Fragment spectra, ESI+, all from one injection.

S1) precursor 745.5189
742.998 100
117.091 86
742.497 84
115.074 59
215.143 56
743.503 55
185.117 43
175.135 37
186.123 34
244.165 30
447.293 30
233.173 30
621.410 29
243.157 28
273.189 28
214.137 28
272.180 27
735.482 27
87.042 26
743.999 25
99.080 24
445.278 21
Low-mass fragments fit 117.091 C6H13O2+, 99.080 C6H11O+. Formula: undetermined. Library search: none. Eluted at 8.5 min.

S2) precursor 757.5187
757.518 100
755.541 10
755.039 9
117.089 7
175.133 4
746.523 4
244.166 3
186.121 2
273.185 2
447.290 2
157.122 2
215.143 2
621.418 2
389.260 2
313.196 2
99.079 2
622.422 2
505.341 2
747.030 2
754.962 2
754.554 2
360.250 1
Best ion formula, uncertain: C41H75NO9P+. The selected precursor is its M+1 isotope peak. Eluted at 8.4 min.

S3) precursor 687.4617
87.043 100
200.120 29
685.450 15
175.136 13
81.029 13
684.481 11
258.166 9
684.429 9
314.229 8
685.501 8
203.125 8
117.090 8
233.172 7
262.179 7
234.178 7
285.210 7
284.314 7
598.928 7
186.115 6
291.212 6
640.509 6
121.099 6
Low-mass fragments fit 117.090 C6H13O2+, 87.043 C4H7O2+. Formula: undetermined. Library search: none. Eluted at 8.5 min.

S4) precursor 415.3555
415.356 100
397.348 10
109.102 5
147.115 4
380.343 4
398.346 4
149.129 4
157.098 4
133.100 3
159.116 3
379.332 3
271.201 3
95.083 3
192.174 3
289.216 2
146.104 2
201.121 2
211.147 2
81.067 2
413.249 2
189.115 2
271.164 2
Ion formula C28H47O2+; adduct and structure open. Eluted at 8.3 min.

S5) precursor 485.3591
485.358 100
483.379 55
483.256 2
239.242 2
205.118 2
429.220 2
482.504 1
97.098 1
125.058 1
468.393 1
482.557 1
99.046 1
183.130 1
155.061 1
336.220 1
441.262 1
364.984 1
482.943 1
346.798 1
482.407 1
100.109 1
Best ion formula, uncertain: C29H50NaO4+. Another ion of the same compound would help confirm this. Eluted at 8.5 min.

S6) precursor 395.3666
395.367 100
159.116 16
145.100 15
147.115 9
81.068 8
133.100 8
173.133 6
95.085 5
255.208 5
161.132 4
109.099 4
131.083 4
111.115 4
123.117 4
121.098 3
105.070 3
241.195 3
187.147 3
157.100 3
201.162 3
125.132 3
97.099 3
Low-mass fragments fit 159.116 C12H15+, 157.100 C12H13+, 145.100 C11H13+, 133.100 C10H13+, 125.132 C9H17+, 105.070 C8H9+, 95.085 C7H11+. Formula: undetermined. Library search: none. Eluted at 8.4 min.

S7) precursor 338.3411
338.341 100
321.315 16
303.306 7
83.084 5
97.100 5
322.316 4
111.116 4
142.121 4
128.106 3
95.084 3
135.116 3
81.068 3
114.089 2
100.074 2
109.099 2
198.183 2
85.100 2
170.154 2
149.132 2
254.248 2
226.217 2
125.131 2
Low-mass fragments fit 135.116 C10H15+, 128.106 C7H14NO+, 125.131 C9H17+, 111.116 C8H15+, 97.100 C7H13+, 95.084 C7H11+, 85.100 C6H13+. Formula: undetermined. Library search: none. Eluted at 8.3 min.

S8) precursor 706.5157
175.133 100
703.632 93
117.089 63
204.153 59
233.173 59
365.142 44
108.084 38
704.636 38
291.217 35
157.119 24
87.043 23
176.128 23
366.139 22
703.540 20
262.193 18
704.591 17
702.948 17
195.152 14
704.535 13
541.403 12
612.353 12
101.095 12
Low-mass fragments fit 101.095 C6H13O+, 87.043 C4H7O2+. Formula: undetermined. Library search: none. Eluted at 8.2 min.

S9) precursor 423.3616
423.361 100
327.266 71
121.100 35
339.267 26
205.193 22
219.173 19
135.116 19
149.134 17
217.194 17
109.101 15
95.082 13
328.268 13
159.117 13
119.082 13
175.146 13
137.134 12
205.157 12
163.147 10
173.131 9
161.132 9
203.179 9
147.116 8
Ion C30H47O+, likely [M+H]+ of C30H46O; structure open. (p = 0.82). Eluted at 8.4 min.
Peak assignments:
- 423.361 = C30H47O+ (precursor)
- 327.266 = C23H35O+
- 219.173 = C15H23O+
- 217.194 = C16H25+
- 205.193 = C15H25+
- 205.157 = C14H21O+
- 173.131 = C13H17+
- 163.147 = C12H19+
- 159.117 = C12H15+
- 147.116 = C11H15+
- 135.116 = C10H15+
- 121.100 = C9H13+
- 109.101 = C8H13+

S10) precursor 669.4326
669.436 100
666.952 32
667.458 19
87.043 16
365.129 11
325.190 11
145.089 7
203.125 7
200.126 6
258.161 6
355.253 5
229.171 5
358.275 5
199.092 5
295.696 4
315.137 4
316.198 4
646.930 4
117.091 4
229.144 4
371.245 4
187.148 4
Low-mass fragments fit 117.091 C6H13O2+, 87.043 C4H7O2+. Formula: undetermined. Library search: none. Eluted at 8.3 min.

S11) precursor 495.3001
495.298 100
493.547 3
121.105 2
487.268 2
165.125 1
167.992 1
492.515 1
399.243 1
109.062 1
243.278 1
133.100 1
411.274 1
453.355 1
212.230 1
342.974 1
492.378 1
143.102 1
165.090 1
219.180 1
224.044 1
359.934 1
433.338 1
Best ion formula, uncertain: C29H45NaO3P+. Another ion of the same compound would help confirm this. Eluted at 8.3 min.

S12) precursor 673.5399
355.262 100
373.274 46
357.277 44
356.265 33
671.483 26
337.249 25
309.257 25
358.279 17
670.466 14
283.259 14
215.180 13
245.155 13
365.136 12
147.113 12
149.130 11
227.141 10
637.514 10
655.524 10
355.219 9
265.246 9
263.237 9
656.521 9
Ion formula C42H73O6+; adduct and structure open. A better scan would help confirm this. Eluted at 8.6 min.

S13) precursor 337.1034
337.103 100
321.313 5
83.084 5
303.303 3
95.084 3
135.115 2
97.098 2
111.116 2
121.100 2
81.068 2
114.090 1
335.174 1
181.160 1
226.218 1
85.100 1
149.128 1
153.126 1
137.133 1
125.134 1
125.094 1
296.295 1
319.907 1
Best ion formula, uncertain: C18H18NaO5+. A better scan would help confirm this. Eluted at 8.4 min.

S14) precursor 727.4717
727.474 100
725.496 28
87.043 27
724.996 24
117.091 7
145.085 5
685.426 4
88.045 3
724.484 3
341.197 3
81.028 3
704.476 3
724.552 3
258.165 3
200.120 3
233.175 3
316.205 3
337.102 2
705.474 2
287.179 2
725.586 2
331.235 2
Low-mass fragments fit 145.085 C7H13O3+, 117.091 C6H13O2+, 87.043 C4H7O2+. Formula: undetermined. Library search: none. Eluted at 8.6 min.

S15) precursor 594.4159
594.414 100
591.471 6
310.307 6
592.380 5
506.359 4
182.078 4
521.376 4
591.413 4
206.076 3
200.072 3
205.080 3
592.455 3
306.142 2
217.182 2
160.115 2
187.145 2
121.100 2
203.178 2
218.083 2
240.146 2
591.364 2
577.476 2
Low-mass fragments fit 121.100 C9H13+. Formula: undetermined. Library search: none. Eluted at 8.3 min.

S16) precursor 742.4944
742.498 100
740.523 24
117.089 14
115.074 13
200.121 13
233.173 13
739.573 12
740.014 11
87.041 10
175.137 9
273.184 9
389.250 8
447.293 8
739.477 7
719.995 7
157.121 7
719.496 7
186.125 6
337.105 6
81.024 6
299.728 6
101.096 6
Low-mass fragments fit 157.121 C9H17O2+, 115.074 C6H11O2+. Formula: undetermined. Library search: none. Eluted at 8.5 min.

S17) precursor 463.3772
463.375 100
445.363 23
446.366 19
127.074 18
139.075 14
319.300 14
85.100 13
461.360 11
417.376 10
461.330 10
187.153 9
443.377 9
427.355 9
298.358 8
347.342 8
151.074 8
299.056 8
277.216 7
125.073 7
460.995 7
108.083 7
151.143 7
Best ion formula, uncertain: C29H51O4+. Eluted at 8.5 min.

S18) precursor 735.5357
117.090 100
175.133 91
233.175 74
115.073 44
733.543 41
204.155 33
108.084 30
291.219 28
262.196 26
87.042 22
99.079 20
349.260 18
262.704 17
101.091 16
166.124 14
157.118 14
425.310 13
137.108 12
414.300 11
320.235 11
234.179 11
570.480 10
Low-mass fragments fit 117.090 C6H13O2+. Formula: undetermined. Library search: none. Eluted at 8.4 min.

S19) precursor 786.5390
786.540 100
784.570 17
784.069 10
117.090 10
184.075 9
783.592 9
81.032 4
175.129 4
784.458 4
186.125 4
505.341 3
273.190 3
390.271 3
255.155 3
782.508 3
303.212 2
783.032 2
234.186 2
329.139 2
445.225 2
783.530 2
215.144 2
Best ion formula, uncertain: C46H77NO7P+. A better scan would help confirm this. Eluted at 8.5 min.

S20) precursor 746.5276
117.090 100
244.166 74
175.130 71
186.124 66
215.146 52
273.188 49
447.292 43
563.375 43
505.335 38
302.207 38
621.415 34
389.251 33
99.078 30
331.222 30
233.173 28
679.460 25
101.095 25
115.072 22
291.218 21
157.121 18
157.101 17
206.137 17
Low-mass fragments fit 157.121 C9H17O2+, 117.090 C6H13O2+, 101.095 C6H13O+. Formula: undetermined. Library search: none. Eluted at 8.4 min.

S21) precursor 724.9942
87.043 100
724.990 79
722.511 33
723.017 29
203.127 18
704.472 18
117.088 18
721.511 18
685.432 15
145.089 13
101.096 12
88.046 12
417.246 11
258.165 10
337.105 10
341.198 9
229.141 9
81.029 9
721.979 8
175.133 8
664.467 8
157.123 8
Low-mass fragments fit 101.096 C6H13O+, 87.043 C4H7O2+. Formula: undetermined. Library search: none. Eluted at 8.6 min.

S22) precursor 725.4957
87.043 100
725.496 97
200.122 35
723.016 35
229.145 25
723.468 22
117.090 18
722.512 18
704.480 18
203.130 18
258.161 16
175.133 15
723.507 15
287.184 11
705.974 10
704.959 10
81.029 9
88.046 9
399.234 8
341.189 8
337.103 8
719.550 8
Low-mass fragments fit 117.090 C6H13O2+, 87.043 C4H7O2+. Formula: undetermined. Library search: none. Eluted at 8.6 min.

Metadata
Source: Homo sapiens
Acquired on: maXis
Material: feces
Study: Danone fermentation study
Keywords: fecal, fermentation, fermented foods
